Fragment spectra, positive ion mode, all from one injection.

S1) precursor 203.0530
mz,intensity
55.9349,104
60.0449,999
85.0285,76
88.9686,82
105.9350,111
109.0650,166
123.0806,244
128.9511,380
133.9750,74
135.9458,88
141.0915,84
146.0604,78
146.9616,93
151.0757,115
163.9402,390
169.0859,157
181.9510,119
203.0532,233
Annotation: Tentative composition C6H12NaO6+. Another ion of the same compound would help confirm this. Much of the strong signal is not assigned to this ion. It comes off at 1.7 min.

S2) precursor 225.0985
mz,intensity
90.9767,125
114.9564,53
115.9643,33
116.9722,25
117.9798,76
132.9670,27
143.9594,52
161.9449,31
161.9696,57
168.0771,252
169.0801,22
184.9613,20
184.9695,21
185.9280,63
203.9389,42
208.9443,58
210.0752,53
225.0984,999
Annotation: The ion is C9H13N4O3+. This scan alone may not settle the call. It comes off at 1.7 min.

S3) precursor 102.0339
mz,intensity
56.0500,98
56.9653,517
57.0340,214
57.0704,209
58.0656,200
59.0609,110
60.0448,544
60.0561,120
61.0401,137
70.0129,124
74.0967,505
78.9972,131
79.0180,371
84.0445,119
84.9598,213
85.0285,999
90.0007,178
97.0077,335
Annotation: Unassigned. It comes off at 1.7 min.

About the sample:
Organism: Homo sapiens
MS platform: Q Exactive
Study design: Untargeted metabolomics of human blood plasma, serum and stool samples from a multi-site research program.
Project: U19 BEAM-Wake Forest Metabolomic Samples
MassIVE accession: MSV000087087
